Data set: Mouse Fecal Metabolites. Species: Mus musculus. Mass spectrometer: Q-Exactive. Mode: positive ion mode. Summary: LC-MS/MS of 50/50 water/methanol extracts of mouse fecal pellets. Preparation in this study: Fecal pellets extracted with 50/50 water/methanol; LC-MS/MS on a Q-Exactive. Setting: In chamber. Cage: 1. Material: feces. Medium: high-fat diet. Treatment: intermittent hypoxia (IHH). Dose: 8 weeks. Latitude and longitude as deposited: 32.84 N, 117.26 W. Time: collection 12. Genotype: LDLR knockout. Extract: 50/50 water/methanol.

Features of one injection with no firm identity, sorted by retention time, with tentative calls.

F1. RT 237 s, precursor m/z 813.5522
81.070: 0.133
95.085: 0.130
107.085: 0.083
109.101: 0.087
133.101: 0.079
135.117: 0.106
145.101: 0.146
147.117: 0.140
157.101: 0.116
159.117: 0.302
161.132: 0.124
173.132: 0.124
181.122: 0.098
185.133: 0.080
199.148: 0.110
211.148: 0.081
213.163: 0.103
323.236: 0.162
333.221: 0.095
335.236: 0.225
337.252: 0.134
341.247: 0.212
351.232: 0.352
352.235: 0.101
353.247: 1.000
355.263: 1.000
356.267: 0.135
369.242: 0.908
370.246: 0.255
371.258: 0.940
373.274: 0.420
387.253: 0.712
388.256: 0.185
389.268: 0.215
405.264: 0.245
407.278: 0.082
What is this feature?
Tentative composition C48H77O10+. Class: Steroids and steroid derivatives. Estimated probability 0.79.
Peaks:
81.070 C6H9+
95.085 C7H11+
107.085 C8H11+
109.101 C8H13+
133.101 C10H13+
135.117 C10H15+
145.101 C11H13+
147.117 C11H15+
157.101 C12H13+
159.117 C12H15+
161.132 C12H17+
173.132 C13H17+
181.122 C11H17O2+
185.133 C14H17+
199.148 C15H19+
211.148 C16H19+
213.163 C16H21+
323.236 C23H31O+
333.221 C24H29O+
335.236 C24H31O+
337.252 C24H33O+
341.247 C23H33O2+
351.232 C24H31O2+
353.247 C24H33O2+
355.263 C24H35O2+
369.242 C24H33O3+
371.258 C24H35O3+
373.274 C24H37O3+
387.253 C24H35O4+
389.268 C24H37O4+
405.264 C24H37O5+
407.278 C24H39O5+

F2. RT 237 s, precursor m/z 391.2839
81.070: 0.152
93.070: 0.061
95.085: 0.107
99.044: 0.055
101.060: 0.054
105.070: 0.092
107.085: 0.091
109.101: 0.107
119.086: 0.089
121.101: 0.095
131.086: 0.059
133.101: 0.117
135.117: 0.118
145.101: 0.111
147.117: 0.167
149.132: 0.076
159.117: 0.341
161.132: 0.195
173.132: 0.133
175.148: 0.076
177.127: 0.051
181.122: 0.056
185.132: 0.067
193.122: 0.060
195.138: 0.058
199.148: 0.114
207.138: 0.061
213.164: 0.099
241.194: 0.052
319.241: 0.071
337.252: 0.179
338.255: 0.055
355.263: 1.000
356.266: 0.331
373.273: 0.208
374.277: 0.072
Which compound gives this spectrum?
[M+H-H2O]+ of C24H40O5; probably cholic acid, CC(CCC(=O)O)C1CCC2C3C(O)CC4CC(O)CCC4(C)C3CC(O)C12C or a near isomer. Class: Steroids and steroid derivatives. Estimated probability 0.74.
Peaks:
81.070 C6H9+
93.070 C7H9+
95.085 C7H11+
99.044 C5H7O2+
101.060 C5H9O2+
105.070 C8H9+
107.085 C8H11+
109.101 C8H13+
119.086 C9H11+
121.101 C9H13+
131.086 C10H11+
133.101 C10H13+
135.117 C10H15+
145.101 C11H13+
147.117 C11H15+
149.132 C11H17+
159.117 C12H15+
161.132 C12H17+
173.132 C13H17+
175.148 C13H19+
177.127 C12H17O+
181.122 C11H17O2+
185.132 C14H17+
193.122 C12H17O2+ loss of C12H22O2
195.138 C12H19O2+ loss of C12H20O2
199.148 C15H19+ loss of C9H20O4
207.138 C13H19O2+ loss of C11H20O2
213.164 C16H21+ loss of C8H18O4
241.194 C18H25+ loss of C6H14O4
319.241 C24H31+ loss of H8O4
337.252 C24H33O+ loss of 3 H2O
355.263 C24H35O2+ loss of 2 H2O
373.273 C24H37O3+ loss of H2O
Chance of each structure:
cholic acid, CC(CCC(=O)O)C1CCC2C3C(O)CC4CC(O)CCC4(C)C3CC(O)C12C as [M+H-H2O]+ (0.35)
CC(CCC(=O)O)C1CCC2C3CCC4CC(O)CCC4(C)C34OC4CC12C as [M+H]+ (0.04)
3beta-Hydroxy-11-oxo-5beta-cholan-24-oic Acid, CC(CCC(=O)O)C1CCC2C3CCC4CC(O)CCC4(C)C3C(=O)CC12C as [M+H]+ (0.04)
CC(CCC(=O)O)C1CCC2C3C(O)CC4CC(O)CCC4(C)C3C(O)CC12C as [M+H-H2O]+ (0.04)
3alpha,12alpha,15alpha-Trihydroxy-5beta-cholan-24-oic Acid, CC(CCC(=O)O)C1CC(O)C2C3CCC4CC(O)CCC4(C)C3CC(O)C12C as [M+H-H2O]+ (0.04)
not listed (0.49)

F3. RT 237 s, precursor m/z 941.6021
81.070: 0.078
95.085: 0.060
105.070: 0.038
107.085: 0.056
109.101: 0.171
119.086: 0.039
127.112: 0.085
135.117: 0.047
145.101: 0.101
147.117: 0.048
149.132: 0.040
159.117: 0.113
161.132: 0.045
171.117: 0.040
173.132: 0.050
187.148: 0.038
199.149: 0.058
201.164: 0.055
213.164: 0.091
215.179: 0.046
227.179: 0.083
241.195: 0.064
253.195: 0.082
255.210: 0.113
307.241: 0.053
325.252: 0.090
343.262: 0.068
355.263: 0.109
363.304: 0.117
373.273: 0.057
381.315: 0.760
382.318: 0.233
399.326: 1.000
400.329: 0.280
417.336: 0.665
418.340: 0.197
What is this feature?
By mass alone: 159.117 C12H15+, 145.101 C11H13+, 109.101 C8H13+, 107.085 C8H11+, 95.085 C7H11+, 81.070 C6H9+. Formula: undetermined. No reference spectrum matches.

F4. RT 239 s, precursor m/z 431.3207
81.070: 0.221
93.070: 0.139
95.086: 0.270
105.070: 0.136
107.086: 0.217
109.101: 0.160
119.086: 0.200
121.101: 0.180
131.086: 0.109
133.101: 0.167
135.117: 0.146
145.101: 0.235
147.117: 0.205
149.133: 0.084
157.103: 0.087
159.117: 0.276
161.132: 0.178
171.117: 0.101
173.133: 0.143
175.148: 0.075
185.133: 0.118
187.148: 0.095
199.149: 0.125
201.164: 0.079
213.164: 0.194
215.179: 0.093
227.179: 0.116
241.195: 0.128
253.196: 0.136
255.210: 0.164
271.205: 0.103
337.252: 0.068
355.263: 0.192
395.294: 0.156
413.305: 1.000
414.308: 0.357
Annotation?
By mass alone: 173.133 C13H17+, 171.117 C13H15+, 161.132 C12H17+, 159.117 C12H15+, 149.133 C11H17+, 147.117 C11H15+, 145.101 C11H13+, 135.117 C10H15+, 133.101 C10H13+, 131.086 C10H11+, 121.101 C9H13+, 119.086 C9H11+, 109.101 C8H13+, 107.086 C8H11+, 105.070 C8H9+, 95.086 C7H11+, 93.070 C7H9+, 81.070 C6H9+. Formula: undetermined. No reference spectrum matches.

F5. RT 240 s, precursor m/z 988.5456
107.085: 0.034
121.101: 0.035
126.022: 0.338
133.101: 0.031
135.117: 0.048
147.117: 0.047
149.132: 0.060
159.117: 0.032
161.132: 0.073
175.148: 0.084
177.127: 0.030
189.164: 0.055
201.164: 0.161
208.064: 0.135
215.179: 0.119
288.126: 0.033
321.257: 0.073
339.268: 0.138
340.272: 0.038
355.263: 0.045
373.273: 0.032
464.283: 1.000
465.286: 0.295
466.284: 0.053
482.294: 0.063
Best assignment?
By mass alone: 161.132 C12H17+, 149.132 C11H17+. Formula: undetermined. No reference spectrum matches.

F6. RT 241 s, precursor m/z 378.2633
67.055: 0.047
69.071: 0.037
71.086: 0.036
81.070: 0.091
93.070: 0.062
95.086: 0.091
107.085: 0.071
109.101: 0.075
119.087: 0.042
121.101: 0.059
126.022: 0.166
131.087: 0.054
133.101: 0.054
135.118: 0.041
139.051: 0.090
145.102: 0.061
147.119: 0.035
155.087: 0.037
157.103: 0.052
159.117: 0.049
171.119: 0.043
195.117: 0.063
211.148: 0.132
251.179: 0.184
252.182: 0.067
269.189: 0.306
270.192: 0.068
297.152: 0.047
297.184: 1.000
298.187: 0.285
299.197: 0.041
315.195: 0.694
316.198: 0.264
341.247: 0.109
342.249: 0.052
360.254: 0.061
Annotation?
C22H36NO4+; most likely C22H32O4 as [M+NH4]+. No structure assigned. Class: Prenol lipids. Estimated probability 0.88.
Peaks:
67.055 C5H7+
81.070 C6H9+
93.070 C7H9+
95.086 C7H11+
107.085 C8H11+
109.101 C8H13+
121.101 C9H13+
133.101 C10H13+
145.102 C11H13+
159.117 C12H15+
195.117 C15H15+ loss of C7H21NO4
251.179 C19H23+ loss of C3H13NO4
269.189 C19H25O+ loss of C3H11NO3
297.184 C20H25O2+ loss of C2H11NO2
315.195 C20H27O3+ loss of C2H9NO
360.254 C22H34NO3+ loss of H2O

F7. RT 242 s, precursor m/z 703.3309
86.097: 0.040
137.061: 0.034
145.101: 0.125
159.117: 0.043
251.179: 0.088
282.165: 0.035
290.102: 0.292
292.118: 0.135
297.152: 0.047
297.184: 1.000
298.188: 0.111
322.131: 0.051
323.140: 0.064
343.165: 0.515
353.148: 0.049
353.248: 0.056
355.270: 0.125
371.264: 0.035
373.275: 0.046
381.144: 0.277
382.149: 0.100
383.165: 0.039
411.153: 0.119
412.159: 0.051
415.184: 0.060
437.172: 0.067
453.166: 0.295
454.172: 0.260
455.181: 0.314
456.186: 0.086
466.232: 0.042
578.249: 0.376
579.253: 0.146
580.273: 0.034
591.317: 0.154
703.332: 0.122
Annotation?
C38H47N4O9+; most likely C38H46N4O9 as [M+H]+. No structure assigned. Estimated probability 0.75.
Peaks:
86.097 C5H12N+
145.101 C11H13+
159.117 C12H15+
251.179 C19H23+
290.102 C15H16NO5+
292.118 C15H18NO5+
297.184 C20H25O2+
323.140 C19H19N2O3+
343.165 C19H23N2O4+
353.248 C24H33O2+
355.270 C18H35N4O3+
373.275 C24H37O3+
381.144 C21H21N2O5+
453.166 C24H25N2O7+
466.232 C26H32N3O5+
578.249 C31H36N3O8+ loss of C7H11NO
591.317 C33H43N4O6+ loss of C5H4O3
703.332 C38H47N4O9+ (precursor)

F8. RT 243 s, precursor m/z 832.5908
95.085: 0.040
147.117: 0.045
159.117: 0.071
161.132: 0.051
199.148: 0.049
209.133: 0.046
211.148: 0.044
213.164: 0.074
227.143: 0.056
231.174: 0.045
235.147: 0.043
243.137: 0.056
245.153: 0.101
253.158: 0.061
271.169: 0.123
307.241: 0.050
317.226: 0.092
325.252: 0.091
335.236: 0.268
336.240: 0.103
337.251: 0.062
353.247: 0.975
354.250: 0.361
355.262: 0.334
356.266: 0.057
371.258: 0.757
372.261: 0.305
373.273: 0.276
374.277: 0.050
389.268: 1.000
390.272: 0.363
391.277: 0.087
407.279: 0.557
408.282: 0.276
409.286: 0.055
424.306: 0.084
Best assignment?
Tentative composition C48H82NO10+. Estimated probability 0.52.
Peaks:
147.117 C11H15+
159.117 C12H15+
161.132 C12H17+
199.148 C15H19+
209.133 C16H17+
211.148 C16H19+
213.164 C16H21+
227.143 C16H19O+
231.174 C16H23O+
235.147 C18H19+
243.137 C16H19O2+
245.153 C16H21O2+
253.158 C18H21O+
271.169 C18H23O2+
307.241 C23H31+
317.226 C24H29+
325.252 C23H33O+
335.236 C24H31O+
337.251 C24H33O+
353.247 C24H33O2+
355.262 C24H35O2+
371.258 C24H35O3+
373.273 C24H37O3+
389.268 C24H37O4+
407.279 C24H39O5+
424.306 C24H42NO5+

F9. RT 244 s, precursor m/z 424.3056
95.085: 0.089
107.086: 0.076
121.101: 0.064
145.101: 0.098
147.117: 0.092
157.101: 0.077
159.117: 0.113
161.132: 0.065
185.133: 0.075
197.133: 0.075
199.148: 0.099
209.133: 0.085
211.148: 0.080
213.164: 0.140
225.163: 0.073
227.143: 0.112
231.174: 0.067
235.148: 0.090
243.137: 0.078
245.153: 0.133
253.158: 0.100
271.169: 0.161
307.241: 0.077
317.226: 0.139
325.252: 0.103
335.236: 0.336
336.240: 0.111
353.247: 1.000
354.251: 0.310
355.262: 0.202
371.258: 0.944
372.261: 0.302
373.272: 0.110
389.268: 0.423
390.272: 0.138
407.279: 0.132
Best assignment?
Tentatively 3-alpha-7-beta-12-keto, CC(CCC(=O)O)C1CCC2C3C(O)CC4CC(O)CCC4(C)C3CC(=O)C12C (C24H38O5, [M+NH4]+). Class: Steroids and steroid derivatives. Estimated probability 0.51.
Peaks:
95.085 C7H11+
107.086 C8H11+
121.101 C9H13+
145.101 C11H13+
147.117 C11H15+
157.101 C12H13+
159.117 C12H15+
161.132 C12H17+
185.133 C14H17+
197.133 C15H17+
199.148 C15H19+
209.133 C16H17+
211.148 C16H19+
213.164 C16H21+
225.163 C17H21+ loss of C7H21NO5
227.143 C16H19O+ loss of C8H23NO4
231.174 C16H23O+ loss of C8H19NO4
307.241 C23H31+ loss of CH11NO5
325.252 C23H33O+ loss of CH9NO4
335.236 C24H31O+ loss of H11NO4
353.247 C24H33O2+ loss of H9NO3
371.258 C24H35O3+ loss of 2 H2O + NH3
389.268 C24H37O4+ loss of H2O + NH3
407.279 C24H39O5+ loss of NH3
Chance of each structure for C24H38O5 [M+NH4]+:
3-alpha-7-beta-12-keto, CC(CCC(=O)O)C1CCC2C3C(O)CC4CC(O)CCC4(C)C3CC(=O)C12C (0.51)
CC(CCC(=O)O)C1CCC2C3CC(O)C4CC(O)CCC4(C)C3CC(=O)C12C (0.04)
not listed (0.45)

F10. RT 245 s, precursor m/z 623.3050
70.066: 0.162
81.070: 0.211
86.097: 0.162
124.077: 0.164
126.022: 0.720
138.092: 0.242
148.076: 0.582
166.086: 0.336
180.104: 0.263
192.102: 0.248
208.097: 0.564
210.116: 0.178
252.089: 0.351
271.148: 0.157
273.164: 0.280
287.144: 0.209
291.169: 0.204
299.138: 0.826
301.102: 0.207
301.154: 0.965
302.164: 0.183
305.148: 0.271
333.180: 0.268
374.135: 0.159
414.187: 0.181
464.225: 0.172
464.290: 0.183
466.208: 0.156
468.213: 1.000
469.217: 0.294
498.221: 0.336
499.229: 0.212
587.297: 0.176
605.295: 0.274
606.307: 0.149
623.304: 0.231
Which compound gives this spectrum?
C33H43N4O8+; most likely C33H42N4O8 as [M+H]+. No structure assigned. This scan alone may not settle the call. Estimated probability 0.76.
Peaks:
70.066 C4H8N+
81.070 C6H9+
86.097 C5H12N+
138.092 C8H12NO+
148.076 C9H10NO+
166.086 C9H12NO2+
192.102 C11H14NO2+
208.097 C11H14NO3+
210.116 C14H14N2+•
252.089 C15H12N2O2+•
271.148 C21H19+
273.164 C21H21+
291.169 C16H23N2O3+
299.138 C17H19N2O3+
301.154 C17H21N2O3+
302.164 C20H20N3+
305.148 C16H21N2O4+
333.180 C18H25N2O4+
374.135 C18H20N3O6+
464.290 C28H38N3O3+ loss of C5H5NO5
468.213 C25H30N3O6+ loss of C8H13NO2
498.221 C26H32N3O7+ loss of C7H11NO
499.229 C28H35O8+ loss of C5H8N4
605.295 C33H41N4O7+ loss of H2O
606.307 C33H42N4O7+•
623.304 C33H43N4O8+ (precursor)

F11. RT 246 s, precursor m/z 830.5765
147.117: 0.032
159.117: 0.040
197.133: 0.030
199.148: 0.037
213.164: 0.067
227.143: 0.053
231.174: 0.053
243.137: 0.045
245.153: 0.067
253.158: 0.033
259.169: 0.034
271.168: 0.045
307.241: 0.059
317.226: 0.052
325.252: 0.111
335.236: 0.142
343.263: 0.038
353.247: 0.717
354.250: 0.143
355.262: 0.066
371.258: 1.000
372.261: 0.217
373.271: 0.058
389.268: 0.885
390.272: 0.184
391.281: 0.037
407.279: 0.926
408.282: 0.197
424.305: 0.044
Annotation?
[2M+NH4]+ of C24H38O5; probably 3-Dehydrocholic acid, CC(CCC(=O)O)C1CCC2C3C(O)CC4CC(=O)CCC4(C)C3CC(O)C12C or a near isomer. This ion alone may not settle the call. Estimated probability 0.77.
Peaks:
159.117 C12H15+
213.164 C16H21+
227.143 C16H19O+
231.174 C16H23O+
243.137 C16H19O2+
245.153 C16H21O2+
271.168 C18H23O2+
307.241 C23H31+
317.226 C24H29+
325.252 C23H33O+
335.236 C24H31O+
353.247 C24H33O2+
355.262 C24H35O2+
371.258 C24H35O3+
373.271 C24H37O3+
389.268 C24H37O4+
407.279 C24H39O5+
424.305 C24H42NO5+

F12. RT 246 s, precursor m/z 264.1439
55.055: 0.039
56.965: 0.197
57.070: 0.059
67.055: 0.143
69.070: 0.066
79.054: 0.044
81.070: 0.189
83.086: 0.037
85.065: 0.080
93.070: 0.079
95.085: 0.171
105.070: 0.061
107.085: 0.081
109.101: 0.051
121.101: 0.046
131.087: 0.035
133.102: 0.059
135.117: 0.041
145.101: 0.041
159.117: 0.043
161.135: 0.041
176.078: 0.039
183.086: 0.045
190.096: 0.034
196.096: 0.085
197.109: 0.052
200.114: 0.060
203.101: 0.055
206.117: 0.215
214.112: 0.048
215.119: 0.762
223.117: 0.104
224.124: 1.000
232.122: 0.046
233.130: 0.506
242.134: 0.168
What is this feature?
By mass alone: 133.102 C10H13+, 95.085 C7H11+, 81.070 C6H9+, 69.070 C5H9+, 67.055 C5H7+, 57.070 C4H9+. Formula: undetermined. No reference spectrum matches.

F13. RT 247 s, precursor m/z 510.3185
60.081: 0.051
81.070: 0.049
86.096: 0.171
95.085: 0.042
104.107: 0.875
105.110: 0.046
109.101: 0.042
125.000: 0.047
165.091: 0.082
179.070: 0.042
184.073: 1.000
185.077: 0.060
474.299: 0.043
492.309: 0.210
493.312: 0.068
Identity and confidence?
A weak lead: LPC 16:1;O, C24H48NO8P, [M+H]+. Estimated probability 0.93.
Peaks:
60.081 C3H10N+
81.070 C6H9+
86.096 C5H12N+
95.085 C7H11+
104.107 C5H14NO+
109.101 C8H13+
125.000 C2H6O4P+
165.091 C10H13O2+
179.070 C10H11O3+
184.073 C5H15NO4P+
474.299 C24H45NO6P+ loss of 2 H2O
492.309 C24H47NO7P+ loss of H2O

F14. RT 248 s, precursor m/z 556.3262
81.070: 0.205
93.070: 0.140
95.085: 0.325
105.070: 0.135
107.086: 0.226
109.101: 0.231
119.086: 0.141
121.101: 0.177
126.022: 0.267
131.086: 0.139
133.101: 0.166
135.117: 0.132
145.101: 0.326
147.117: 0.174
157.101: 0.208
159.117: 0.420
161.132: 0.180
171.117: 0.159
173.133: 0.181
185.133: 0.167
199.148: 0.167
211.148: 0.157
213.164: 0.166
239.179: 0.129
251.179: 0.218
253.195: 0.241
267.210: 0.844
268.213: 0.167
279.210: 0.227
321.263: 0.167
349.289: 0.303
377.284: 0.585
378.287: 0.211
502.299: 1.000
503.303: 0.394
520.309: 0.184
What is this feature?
C29H50NO7S+; most likely C29H49NO7S as [M+H]+. No structure assigned. Class: Steroids and steroid derivatives. Estimated probability 0.86.
Peaks:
81.070 C6H9+
93.070 C7H9+
95.085 C7H11+
105.070 C8H9+
107.086 C8H11+
109.101 C8H13+
119.086 C9H11+
121.101 C9H13+
126.022 C2H8NO3S+
131.086 C10H11+
133.101 C10H13+
135.117 C10H15+
145.101 C11H13+
147.117 C11H15+
157.101 C12H13+
159.117 C12H15+
161.132 C12H17+
171.117 C13H15+
173.133 C13H17+
185.133 C14H17+
199.148 C15H19+
211.148 C16H19+
213.164 C16H21+
239.179 C18H23+
251.179 C19H23+
253.195 C19H25+
267.210 C20H27+
279.210 C21H27+
349.289 C26H37+
377.284 C27H37O+ loss of C2H13NO6S
502.299 C29H44NO4S+ loss of 3 H2O
520.309 C29H46NO5S+ loss of 2 H2O

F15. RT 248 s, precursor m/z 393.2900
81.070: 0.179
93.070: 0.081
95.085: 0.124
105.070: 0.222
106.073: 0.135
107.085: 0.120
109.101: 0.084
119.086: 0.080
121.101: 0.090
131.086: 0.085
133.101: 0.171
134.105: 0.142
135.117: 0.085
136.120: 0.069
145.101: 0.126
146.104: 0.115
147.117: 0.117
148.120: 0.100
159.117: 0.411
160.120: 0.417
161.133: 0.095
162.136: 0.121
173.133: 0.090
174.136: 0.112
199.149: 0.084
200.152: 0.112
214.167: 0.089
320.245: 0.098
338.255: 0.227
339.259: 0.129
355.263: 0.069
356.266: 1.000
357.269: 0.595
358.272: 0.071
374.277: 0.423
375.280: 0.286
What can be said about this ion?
Losses from the precursor: H2O to 375.280, 2 H2O to 357.269, 3 H2O to 339.259. By mass alone: 173.133 C13H17+, 161.133 C12H17+, 159.117 C12H15+, 147.117 C11H15+, 145.101 C11H13+, 135.117 C10H15+, 133.101 C10H13+, 131.086 C10H11+, 121.101 C9H13+, 119.086 C9H11+, 109.101 C8H13+, 107.085 C8H11+, 105.070 C8H9+, 95.085 C7H11+, 93.070 C7H9+, 81.070 C6H9+. Formula: undetermined. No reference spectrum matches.
